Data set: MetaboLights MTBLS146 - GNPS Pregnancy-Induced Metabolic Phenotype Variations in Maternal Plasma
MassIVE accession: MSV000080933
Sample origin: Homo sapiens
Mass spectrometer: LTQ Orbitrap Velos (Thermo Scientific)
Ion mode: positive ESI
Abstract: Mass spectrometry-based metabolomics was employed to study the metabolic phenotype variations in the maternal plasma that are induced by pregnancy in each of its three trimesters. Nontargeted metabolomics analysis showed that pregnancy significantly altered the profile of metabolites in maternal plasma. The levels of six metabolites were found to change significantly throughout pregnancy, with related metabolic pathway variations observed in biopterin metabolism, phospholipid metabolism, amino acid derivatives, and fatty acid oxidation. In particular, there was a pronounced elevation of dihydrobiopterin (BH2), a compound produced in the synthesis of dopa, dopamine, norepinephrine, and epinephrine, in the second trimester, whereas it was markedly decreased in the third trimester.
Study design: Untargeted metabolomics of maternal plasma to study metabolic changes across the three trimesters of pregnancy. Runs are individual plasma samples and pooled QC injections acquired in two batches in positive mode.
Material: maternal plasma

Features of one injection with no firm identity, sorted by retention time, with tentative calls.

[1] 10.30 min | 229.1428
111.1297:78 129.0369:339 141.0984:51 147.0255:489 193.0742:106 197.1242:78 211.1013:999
Tentative composition C12H21O4+. This scan alone may not settle the call. Some main peaks are unassigned, so the spectrum may be mixed.

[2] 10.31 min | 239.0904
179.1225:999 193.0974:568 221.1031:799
Ion formula C12H15O5+; adduct and structure open. This scan alone may not settle the call. Some main peaks are unassigned, so the spectrum may be mixed.

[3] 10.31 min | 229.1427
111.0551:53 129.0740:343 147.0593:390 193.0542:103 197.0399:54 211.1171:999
Tentative composition C12H21O4+. This scan alone may not settle the call. Some main peaks are unassigned, so the spectrum may be mixed.

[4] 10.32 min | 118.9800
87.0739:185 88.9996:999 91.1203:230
Likely inorganic or metal-containing ion. This scan alone may not settle the call. Estimated probability 0.78.

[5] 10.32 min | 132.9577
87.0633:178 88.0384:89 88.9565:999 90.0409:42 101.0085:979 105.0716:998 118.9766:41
Likely inorganic or metal-containing ion. This scan alone may not settle the call. Estimated probability 0.78.

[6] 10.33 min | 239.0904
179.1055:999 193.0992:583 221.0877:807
Tentative composition C12H15O5+. This scan alone may not settle the call. Some main peaks are unassigned, so the spectrum may be mixed.

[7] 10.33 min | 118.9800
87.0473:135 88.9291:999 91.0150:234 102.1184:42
Likely inorganic or metal-containing ion. This scan alone may not settle the call. Estimated probability 0.78.

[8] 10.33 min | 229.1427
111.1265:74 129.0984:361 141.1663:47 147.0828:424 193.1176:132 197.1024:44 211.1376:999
Tentative composition C12H21O4+. This scan alone may not settle the call. Some main peaks are unassigned, so the spectrum may be mixed.

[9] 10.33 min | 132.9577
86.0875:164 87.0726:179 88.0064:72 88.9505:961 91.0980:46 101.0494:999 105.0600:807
Likely inorganic or metal-containing ion. This scan alone may not settle the call. Estimated probability 0.78.

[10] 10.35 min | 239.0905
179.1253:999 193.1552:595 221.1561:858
Tentative composition C12H15O5+. This scan alone may not settle the call. Some main peaks are unassigned, so the spectrum may be mixed.

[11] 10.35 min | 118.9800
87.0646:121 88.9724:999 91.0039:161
Likely inorganic or metal-containing ion. This scan alone may not settle the call. Estimated probability 0.78.

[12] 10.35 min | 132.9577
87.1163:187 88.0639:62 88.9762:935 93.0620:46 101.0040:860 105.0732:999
Likely inorganic or metal-containing ion. This scan alone may not settle the call. Estimated probability 0.58.

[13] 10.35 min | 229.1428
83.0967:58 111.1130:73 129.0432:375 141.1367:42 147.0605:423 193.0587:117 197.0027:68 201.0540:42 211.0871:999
Ion formula C12H21O4+; adduct and structure open. This scan alone may not settle the call. Some main peaks are unassigned, so the spectrum may be mixed.

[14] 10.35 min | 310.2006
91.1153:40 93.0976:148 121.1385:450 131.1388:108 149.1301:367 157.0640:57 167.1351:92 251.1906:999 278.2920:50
Tentative composition C15H29NNaO4+. This ion alone may not settle the call. Some main peaks are unassigned, so the spectrum may be mixed.

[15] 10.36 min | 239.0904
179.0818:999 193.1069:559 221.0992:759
Tentative composition C12H15O5+. This scan alone may not settle the call. Some main peaks are unassigned, so the spectrum may be mixed.

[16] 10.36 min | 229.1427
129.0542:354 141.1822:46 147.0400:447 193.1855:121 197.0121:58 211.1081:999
Tentative composition C12H21O4+. This scan alone may not settle the call. Some main peaks are unassigned, so the spectrum may be mixed.

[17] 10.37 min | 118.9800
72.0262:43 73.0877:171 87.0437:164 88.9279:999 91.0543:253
Likely inorganic or metal-containing ion. This scan alone may not settle the call. Estimated probability 0.78.

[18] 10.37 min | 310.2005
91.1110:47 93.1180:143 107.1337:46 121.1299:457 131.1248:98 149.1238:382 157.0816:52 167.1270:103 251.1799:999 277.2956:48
Tentative composition C15H29NNaO4+. This ion alone may not settle the call. Some main peaks are unassigned, so the spectrum may be mixed.

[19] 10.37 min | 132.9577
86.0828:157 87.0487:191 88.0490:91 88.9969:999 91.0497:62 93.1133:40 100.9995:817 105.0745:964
Likely inorganic or metal-containing ion. This scan alone may not settle the call. Estimated probability 0.74.

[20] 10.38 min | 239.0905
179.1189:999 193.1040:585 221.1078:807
Tentative composition C12H15O5+. This scan alone may not settle the call. Some main peaks are unassigned, so the spectrum may be mixed.

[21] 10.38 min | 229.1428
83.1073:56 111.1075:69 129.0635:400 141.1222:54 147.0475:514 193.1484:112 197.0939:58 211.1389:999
Tentative composition C12H21O4+. This scan alone may not settle the call. Some main peaks are unassigned, so the spectrum may be mixed.

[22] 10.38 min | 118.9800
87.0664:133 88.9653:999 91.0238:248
Likely inorganic or metal-containing ion. This scan alone may not settle the call. Estimated probability 0.78.

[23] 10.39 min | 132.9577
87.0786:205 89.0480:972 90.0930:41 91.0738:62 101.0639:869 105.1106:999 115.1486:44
Likely inorganic or metal-containing ion. This scan alone may not settle the call. Estimated probability 0.63.

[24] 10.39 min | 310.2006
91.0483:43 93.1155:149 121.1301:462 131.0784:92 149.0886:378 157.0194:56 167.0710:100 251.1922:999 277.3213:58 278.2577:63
Ion formula C15H29NNaO4+; adduct and structure open. This ion alone may not settle the call. Some main peaks are unassigned, so the spectrum may be mixed.

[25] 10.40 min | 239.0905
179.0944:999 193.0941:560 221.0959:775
Tentative composition C12H15O5+. This scan alone may not settle the call. Some main peaks are unassigned, so the spectrum may be mixed.

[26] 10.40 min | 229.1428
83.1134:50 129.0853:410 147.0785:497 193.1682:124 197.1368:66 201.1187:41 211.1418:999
Likely formula C12H20O4 ([M+H]+, ion C12H21O4+). Some main peaks are unassigned, so the spectrum may be mixed.

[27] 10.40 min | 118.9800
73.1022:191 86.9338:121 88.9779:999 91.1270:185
Likely inorganic or metal-containing ion. This scan alone may not settle the call. Estimated probability 0.78.

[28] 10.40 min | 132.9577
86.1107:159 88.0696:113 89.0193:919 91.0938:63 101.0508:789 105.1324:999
Likely inorganic or metal-containing ion. This scan alone may not settle the call. Estimated probability 0.59.

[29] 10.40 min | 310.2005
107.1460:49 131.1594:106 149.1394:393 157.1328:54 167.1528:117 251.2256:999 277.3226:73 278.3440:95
Tentative composition C15H29NNaO4+. This ion alone may not settle the call. Some main peaks are unassigned, so the spectrum may be mixed.

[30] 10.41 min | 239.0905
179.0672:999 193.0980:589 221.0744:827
Tentative composition C12H15O5+. This scan alone may not settle the call. Some main peaks are unassigned, so the spectrum may be mixed.
